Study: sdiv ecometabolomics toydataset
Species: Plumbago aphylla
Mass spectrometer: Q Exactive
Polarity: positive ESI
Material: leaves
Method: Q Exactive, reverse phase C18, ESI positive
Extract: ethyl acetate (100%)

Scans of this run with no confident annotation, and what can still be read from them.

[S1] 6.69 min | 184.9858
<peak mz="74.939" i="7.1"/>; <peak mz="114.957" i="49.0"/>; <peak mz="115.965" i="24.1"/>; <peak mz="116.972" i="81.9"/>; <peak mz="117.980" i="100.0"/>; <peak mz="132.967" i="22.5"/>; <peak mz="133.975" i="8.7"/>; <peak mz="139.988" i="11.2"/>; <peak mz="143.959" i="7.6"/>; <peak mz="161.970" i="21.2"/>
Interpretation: Reads as inorganic or metal-containing ion.

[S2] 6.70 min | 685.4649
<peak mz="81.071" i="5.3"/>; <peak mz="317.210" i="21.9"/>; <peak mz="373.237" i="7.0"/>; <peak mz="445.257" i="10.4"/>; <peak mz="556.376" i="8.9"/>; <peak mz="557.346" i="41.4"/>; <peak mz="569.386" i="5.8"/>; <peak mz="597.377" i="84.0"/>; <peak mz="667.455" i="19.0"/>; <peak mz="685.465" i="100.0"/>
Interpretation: Best ion formula, uncertain: C39H66NaO8+. Another ion of the same compound would help confirm this.
Peaks: 81.071 C6H9+; 317.210 C18H30NaO3+; 445.257 C24H38NaO6+; 556.376 C32H53NaO6+•; 557.346 C31H50NaO7+; 569.386 C33H54NaO6+; 597.377 C34H54NaO7+ (loss of C5H12O); 667.455 C39H64NaO7+ (loss of H2O); 685.465 precursor

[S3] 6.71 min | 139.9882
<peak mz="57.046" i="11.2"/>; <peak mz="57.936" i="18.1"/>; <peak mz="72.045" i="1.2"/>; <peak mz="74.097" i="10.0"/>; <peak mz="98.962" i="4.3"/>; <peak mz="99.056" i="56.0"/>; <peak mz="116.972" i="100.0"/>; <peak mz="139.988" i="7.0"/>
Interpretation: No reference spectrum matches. No confident formula.

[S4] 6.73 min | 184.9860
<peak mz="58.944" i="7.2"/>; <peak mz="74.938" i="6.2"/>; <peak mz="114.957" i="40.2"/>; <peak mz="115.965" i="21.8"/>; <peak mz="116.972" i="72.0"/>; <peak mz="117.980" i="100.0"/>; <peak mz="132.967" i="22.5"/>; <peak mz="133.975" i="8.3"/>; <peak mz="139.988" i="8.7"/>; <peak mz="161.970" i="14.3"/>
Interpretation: Reads as inorganic or metal-containing ion.

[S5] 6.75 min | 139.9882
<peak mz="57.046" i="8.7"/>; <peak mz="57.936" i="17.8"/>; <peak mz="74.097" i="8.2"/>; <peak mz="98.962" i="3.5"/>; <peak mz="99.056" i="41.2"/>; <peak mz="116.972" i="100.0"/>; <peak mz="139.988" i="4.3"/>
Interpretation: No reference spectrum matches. No confident formula.

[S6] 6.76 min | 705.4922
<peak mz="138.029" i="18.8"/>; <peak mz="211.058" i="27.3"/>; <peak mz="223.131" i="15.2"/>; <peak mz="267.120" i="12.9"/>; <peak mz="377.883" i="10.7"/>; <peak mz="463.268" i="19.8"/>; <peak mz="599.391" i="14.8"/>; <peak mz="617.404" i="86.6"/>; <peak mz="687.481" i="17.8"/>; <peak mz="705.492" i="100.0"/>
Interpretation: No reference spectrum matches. No confident formula. Mass differences fit H2O to 687.481. Low-mass fragments fit 138.029 C5H4N3O2+.

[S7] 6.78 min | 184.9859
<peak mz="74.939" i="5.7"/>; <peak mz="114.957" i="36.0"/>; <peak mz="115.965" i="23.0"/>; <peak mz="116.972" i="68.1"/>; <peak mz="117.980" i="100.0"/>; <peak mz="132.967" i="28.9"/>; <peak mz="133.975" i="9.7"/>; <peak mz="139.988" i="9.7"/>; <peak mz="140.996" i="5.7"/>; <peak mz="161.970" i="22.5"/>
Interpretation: Reads as inorganic or metal-containing ion.

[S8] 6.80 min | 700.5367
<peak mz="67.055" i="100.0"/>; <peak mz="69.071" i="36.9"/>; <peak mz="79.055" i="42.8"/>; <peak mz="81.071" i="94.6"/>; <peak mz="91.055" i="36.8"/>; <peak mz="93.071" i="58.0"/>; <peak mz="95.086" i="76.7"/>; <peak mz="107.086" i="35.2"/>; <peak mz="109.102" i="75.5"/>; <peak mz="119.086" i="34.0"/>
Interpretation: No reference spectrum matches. Formula candidates: C39H74NO9+ (score 0.50, explains 100%). If right, neutral C39H73NO9, [M+H]+. If C39H74NO9+: fragment formulas: 119.086 C9H11+, 109.102 C8H13+, 107.086 C8H11+, 95.086 C7H11+, 93.071 C7H9+, 91.055 C7H7+, 81.071 C6H9+, 79.055 C6H7+, 69.071 C5H9+, 67.055 C5H7+.

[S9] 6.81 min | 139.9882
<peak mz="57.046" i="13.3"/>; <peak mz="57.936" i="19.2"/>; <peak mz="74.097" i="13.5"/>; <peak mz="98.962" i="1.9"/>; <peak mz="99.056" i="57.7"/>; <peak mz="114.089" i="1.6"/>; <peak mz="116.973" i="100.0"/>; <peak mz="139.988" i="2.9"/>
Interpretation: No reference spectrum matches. No confident formula.

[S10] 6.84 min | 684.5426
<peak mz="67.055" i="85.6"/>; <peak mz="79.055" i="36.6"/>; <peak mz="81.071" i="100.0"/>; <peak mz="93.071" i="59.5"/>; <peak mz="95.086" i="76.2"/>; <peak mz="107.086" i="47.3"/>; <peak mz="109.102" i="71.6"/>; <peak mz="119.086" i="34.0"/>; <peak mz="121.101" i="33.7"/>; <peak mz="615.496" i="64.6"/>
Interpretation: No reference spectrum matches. No confident formula. Low-mass fragments fit 121.101 C9H13+, 119.086 C9H11+, 109.102 C8H13+, 107.086 C8H11+, 95.086 C7H11+, 93.071 C7H9+, 81.071 C6H9+, 79.055 C6H7+, 67.055 C5H7+.

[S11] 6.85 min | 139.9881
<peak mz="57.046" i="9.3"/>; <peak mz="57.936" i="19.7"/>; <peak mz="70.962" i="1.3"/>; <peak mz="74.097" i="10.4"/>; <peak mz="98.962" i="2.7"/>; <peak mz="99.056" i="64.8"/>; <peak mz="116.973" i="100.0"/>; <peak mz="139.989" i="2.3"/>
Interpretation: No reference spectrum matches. No confident formula.

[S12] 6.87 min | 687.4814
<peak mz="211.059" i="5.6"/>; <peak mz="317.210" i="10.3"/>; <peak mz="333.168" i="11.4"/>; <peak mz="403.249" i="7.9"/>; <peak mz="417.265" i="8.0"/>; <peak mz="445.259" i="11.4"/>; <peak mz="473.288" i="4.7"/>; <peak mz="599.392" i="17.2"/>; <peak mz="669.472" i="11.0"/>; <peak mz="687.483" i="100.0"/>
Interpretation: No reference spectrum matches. Formula candidates: C39H68NaO8+ (score 0.66, explains 100%). If right, neutral C39H68O8, [M+Na]+. If C39H68NaO8+: peaks explained: 669.472 C39H66NaO7+, 599.392 C34H56NaO7+, 473.288 C26H42NaO6+, 445.259 C24H38NaO6+, 333.168 C17H26NaO5+, 317.210 C18H30NaO3+, 211.059 C8H12NaO5+. Mass differences fit H2O to 669.472.

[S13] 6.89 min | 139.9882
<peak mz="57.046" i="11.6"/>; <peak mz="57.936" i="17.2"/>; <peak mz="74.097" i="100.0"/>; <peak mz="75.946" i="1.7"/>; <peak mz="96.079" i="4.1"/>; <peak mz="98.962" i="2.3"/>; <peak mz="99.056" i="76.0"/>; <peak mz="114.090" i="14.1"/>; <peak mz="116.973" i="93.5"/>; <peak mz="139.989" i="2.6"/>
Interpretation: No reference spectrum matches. No confident formula.

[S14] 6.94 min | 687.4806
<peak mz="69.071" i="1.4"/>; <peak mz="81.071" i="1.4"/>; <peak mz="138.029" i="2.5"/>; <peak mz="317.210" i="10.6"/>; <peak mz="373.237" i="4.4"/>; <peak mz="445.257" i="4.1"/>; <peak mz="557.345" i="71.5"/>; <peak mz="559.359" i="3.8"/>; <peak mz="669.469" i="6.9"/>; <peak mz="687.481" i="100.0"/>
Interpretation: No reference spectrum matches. Formula candidates: C39H68NaO8+ (score 0.66, explains 97%). If right, neutral C39H68O8, [M+Na]+. If C39H68NaO8+: assigned ions: 669.469 C39H66NaO7+, 559.359 C31H52NaO7+, 557.345 C31H50NaO7+, 445.257 C24H38NaO6+.

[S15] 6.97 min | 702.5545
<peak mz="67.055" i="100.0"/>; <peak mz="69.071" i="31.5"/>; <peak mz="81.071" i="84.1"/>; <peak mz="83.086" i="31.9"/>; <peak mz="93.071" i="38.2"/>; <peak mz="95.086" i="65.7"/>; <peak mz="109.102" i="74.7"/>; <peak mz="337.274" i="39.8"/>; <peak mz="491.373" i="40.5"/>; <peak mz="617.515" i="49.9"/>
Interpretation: Best ion formula, uncertain: C39H76NO9+. This spectrum alone may not be enough to confirm it.
Peaks: 67.055 C5H7+; 69.071 C5H9+; 81.071 C6H9+; 83.086 C6H11+; 93.071 C7H9+; 95.086 C7H11+; 109.102 C8H13+; 337.274 C21H37O3+

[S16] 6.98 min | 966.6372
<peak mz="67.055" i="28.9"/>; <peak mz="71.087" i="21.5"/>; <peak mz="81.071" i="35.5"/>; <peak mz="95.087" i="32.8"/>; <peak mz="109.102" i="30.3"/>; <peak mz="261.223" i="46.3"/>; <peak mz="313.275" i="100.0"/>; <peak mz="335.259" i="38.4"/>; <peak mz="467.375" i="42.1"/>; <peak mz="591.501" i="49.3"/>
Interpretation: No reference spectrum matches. No confident formula. Low-mass fragments fit 109.102 C8H13+, 95.087 C7H11+, 81.071 C6H9+, 71.087 C5H11+, 67.055 C5H7+.

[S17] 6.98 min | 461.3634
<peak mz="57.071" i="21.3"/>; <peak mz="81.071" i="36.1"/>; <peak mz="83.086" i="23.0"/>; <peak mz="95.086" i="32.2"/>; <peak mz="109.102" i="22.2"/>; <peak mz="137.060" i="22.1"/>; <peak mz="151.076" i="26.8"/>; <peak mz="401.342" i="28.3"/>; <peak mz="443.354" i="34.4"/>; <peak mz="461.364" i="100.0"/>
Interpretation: Best ion formula, uncertain: C29H49O4+. This scan alone may not settle the call.
Peaks: 57.071 C4H9+; 81.071 C6H9+; 83.086 C6H11+; 95.086 C7H11+; 109.102 C8H13+; 137.060 C8H9O2+; 151.076 C9H11O2+; 401.342 C27H45O2+ (loss of C2H4O2); 443.354 C29H47O3+ (loss of H2O); 461.364 precursor

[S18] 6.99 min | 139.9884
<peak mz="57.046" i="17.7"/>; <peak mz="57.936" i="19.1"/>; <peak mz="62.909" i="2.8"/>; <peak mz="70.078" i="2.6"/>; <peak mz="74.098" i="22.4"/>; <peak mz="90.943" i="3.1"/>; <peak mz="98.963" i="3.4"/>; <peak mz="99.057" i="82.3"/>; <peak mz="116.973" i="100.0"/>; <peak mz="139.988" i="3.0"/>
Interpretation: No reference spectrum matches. No confident formula.

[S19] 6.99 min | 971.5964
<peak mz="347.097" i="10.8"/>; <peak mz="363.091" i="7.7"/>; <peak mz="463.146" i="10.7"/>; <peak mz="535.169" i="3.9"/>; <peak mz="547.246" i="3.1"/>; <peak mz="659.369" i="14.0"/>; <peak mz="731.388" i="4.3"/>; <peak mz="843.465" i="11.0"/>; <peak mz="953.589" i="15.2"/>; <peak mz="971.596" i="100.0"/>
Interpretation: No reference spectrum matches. No confident formula. Mass differences fit H2O to 953.589.

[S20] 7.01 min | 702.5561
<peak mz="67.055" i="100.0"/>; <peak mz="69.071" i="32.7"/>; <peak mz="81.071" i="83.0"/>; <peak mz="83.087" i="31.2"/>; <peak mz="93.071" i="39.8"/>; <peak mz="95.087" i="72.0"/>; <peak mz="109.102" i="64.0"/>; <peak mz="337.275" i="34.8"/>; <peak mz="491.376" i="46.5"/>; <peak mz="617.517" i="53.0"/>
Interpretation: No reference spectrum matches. Formula candidates: C39H76NO9+ (score 0.17, explains 94%). Low-mass fragments fit 109.102 C8H13+, 95.087 C7H11+, 93.071 C7H9+, 83.087 C6H11+, 81.071 C6H9+, 69.071 C5H9+, 67.055 C5H7+.

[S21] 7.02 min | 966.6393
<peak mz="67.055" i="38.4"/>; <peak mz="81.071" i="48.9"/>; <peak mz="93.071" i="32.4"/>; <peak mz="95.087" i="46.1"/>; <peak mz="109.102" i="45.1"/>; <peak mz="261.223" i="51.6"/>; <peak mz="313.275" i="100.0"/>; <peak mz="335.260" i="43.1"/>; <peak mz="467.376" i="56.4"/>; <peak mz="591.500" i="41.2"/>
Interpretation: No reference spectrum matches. No confident formula. Low-mass fragments fit 109.102 C8H13+, 95.087 C7H11+, 93.071 C7H9+, 81.071 C6H9+, 67.055 C5H7+.

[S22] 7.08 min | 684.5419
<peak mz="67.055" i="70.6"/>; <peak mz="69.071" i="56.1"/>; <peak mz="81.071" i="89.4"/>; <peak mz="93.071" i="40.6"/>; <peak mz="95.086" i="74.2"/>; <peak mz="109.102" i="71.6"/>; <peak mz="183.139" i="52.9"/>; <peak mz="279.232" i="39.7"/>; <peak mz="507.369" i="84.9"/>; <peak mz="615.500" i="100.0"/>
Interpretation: C39H74NO8+; most likely C39H70O8 as [M+NH4]+. No structure assigned.
Peaks: 67.055 C5H7+; 69.071 C5H9+; 81.071 C6H9+; 93.071 C7H9+; 95.086 C7H11+; 109.102 C8H13+; 183.139 C11H19O2+; 279.232 C18H31O2+

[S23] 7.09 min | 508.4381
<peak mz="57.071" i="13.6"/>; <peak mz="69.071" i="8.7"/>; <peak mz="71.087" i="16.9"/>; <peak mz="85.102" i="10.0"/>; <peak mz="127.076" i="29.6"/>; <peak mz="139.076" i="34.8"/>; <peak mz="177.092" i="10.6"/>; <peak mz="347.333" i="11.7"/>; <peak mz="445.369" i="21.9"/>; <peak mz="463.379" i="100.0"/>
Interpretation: C31H58NO4+; most likely C31H54O4 as [M+NH4]+. No structure assigned.
Peaks: 57.071 C4H9+; 69.071 C5H9+; 71.087 C5H11+; 85.102 C6H13+; 127.076 C7H11O2+; 139.076 C8H11O2+; 177.092 C11H13O2+; 347.333 C24H43O+; 445.369 C29H49O3+ (loss of C2H9NO); 463.379 C29H51O4+ (loss of C2H7N)

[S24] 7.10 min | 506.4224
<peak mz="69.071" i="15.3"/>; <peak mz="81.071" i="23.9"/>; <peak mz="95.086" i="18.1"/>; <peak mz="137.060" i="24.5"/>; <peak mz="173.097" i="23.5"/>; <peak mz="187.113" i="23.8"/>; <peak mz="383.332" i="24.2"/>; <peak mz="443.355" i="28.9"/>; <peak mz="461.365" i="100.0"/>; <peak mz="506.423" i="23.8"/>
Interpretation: Best ion formula, uncertain: C31H56NO4+.
Peaks: 69.071 C5H9+; 81.071 C6H9+; 95.086 C7H11+; 137.060 C8H9O2+; 173.097 C12H13O+; 187.113 C13H15O+; 443.355 C29H47O3+ (loss of C2H9NO); 461.365 C29H49O4+ (loss of C2H7N); 506.423 precursor

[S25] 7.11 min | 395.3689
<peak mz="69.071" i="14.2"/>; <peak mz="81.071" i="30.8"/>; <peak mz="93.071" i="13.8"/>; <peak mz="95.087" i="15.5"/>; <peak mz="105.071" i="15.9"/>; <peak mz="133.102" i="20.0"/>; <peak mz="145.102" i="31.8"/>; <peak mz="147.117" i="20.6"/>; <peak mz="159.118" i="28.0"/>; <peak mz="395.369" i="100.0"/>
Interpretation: C29H47+; most likely C29H50O2 as [M+H-2H2O]+. No structure assigned. Class: Steroids and steroid derivatives.
Peaks: 69.071 C5H9+; 81.071 C6H9+; 93.071 C7H9+; 95.087 C7H11+; 105.071 C8H9+; 145.102 C11H13+; 147.117 C11H15+; 159.118 C12H15+; 395.369 precursor

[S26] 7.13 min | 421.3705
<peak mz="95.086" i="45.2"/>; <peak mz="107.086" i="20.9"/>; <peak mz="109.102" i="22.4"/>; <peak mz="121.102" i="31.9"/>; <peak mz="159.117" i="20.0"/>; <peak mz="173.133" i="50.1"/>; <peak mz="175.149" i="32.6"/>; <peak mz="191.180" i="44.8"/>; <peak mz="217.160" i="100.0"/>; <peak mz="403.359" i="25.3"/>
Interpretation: C27H49O3+; most likely C27H48O3 as [M+H]+. No structure assigned.
Peaks: 95.086 C7H11+; 107.086 C8H11+; 109.102 C8H13+; 121.102 C9H13+; 159.117 C12H15+; 173.133 C13H17+; 175.149 C13H19+; 191.180 C14H23+; 217.160 C15H21O+; 403.359 C27H47O2+ (loss of H2O)
Chance of each structure for C27H48O3 [M+H]+: Cholestane-3,5,6-triol, CC(C)CCCC(C)C1CCC2C3CC(O)C4(O)CC(O)CCC4(C)C3CCC12C (11%); not listed (89%)

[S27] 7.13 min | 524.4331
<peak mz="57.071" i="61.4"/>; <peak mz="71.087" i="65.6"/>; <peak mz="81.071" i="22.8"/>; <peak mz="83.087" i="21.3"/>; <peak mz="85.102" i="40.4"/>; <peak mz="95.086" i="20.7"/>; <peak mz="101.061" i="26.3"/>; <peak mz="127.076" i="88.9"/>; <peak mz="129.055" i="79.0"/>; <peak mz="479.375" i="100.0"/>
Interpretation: Best ion formula, uncertain: C31H58NO5+.
Peaks: 57.071 C4H9+; 71.087 C5H11+; 81.071 C6H9+; 83.087 C6H11+; 85.102 C6H13+; 95.086 C7H11+; 101.061 C5H9O2+; 127.076 C7H11O2+; 129.055 C6H9O3+; 479.375 C29H51O5+ (loss of C2H7N)

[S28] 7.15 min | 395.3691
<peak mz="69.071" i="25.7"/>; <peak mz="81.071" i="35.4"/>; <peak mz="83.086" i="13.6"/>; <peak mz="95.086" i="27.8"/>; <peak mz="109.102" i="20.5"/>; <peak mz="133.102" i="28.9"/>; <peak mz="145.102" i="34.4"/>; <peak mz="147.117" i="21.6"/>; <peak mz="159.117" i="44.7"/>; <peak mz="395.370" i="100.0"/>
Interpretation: C29H47+; most likely C29H50O2 as [M+H-2H2O]+. No structure assigned.
Peaks: 69.071 C5H9+; 81.071 C6H9+; 83.086 C6H11+; 95.086 C7H11+; 109.102 C8H13+; 145.102 C11H13+; 147.117 C11H15+; 159.117 C12H15+; 395.370 precursor

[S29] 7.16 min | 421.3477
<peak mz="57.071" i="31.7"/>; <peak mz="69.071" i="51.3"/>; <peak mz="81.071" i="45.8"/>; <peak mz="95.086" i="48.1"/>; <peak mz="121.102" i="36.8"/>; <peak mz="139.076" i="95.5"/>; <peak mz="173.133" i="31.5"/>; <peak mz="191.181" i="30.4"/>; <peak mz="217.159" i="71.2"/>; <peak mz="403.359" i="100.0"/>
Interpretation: Ion formula C30H45O+; adduct and structure open. This scan alone may not settle the call.
Peaks: 57.071 C4H9+; 69.071 C5H9+; 81.071 C6H9+; 95.086 C7H11+; 121.102 C9H13+; 173.133 C13H17+; 191.181 C14H23+; 217.159 C15H21O+

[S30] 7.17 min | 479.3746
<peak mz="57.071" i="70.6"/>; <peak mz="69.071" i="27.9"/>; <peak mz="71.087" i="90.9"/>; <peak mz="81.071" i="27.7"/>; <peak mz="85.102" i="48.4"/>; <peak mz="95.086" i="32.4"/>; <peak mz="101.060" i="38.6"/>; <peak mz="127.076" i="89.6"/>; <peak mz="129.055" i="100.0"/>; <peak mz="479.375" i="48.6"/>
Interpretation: Best ion formula, uncertain: C29H51O5+. Another ion of the same compound would help confirm this.
Peaks: 57.071 C4H9+; 69.071 C5H9+; 71.087 C5H11+; 81.071 C6H9+; 85.102 C6H13+; 95.086 C7H11+; 101.060 C5H9O2+; 127.076 C7H11O2+; 129.055 C6H9O3+; 479.375 precursor

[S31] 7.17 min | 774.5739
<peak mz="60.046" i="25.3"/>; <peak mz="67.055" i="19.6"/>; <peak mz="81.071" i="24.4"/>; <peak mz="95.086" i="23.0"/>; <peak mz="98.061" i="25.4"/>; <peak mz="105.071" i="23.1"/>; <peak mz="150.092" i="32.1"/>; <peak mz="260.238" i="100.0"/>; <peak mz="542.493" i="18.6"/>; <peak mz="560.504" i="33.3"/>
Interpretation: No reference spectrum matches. No confident formula. Low-mass fragments fit 105.071 C8H9+, 95.086 C7H11+, 81.071 C6H9+, 67.055 C5H7+, 60.046 C2H6NO+.

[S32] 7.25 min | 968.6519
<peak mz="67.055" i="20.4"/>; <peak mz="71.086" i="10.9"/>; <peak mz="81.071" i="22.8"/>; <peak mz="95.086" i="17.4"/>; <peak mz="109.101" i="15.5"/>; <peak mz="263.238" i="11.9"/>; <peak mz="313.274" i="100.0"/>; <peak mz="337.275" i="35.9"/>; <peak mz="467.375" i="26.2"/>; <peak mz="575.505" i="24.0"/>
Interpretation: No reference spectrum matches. No confident formula. Low-mass fragments fit 109.101 C8H13+, 95.086 C7H11+, 81.071 C6H9+, 71.086 C5H11+, 67.055 C5H7+.

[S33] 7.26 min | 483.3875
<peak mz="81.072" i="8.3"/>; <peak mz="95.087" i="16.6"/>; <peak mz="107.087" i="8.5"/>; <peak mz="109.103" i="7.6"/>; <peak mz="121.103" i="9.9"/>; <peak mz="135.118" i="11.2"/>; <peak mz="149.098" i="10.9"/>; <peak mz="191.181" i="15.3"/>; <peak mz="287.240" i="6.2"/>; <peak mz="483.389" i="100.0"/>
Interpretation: Best ion formula, uncertain: C32H51O3+. This scan alone may not settle the call.
Peaks: 95.087 C7H11+; 107.087 C8H11+; 109.103 C8H13+; 121.103 C9H13+; 135.118 C10H15+; 149.098 C10H13O+; 191.181 C14H23+; 287.240 C20H31O+; 483.389 precursor
Chance of each structure for C32H50O3 [M+H]+: CC(=O)OC1CCC2(C)C3=CC(=O)C4C5CC(C)(C)CCC5(C)CCC4(C)C3(C)CCC2C1(C)C (8%); C=C(C)C1CCC2(COC(C)=O)CCC3(C)C(CCC4C5(C)CCC(=O)C(C)(C)C5CCC43C)C12 (6%); CC(=O)OC1CCC2(C)C(CCC3(C)C2C(=O)C=C2C4C(C)C(C)CCC4(C)CCC23C)C1(C)C (4%); not listed (82%)

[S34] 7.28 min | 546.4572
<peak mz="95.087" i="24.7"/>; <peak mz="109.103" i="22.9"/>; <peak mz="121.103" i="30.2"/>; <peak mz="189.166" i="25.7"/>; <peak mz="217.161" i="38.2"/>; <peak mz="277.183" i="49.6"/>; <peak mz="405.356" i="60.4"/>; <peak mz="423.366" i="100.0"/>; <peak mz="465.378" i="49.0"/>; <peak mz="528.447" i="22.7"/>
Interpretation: Ion formula C34H60NO4+; adduct and structure open.
Peaks: 95.087 C7H11+; 109.103 C8H13+; 121.103 C9H13+; 189.166 C14H21+; 217.161 C15H21O+; 277.183 C17H25O3+; 465.378 C32H49O2+ (loss of C2H11NO2); 528.447 C34H58NO3+ (loss of H2O)
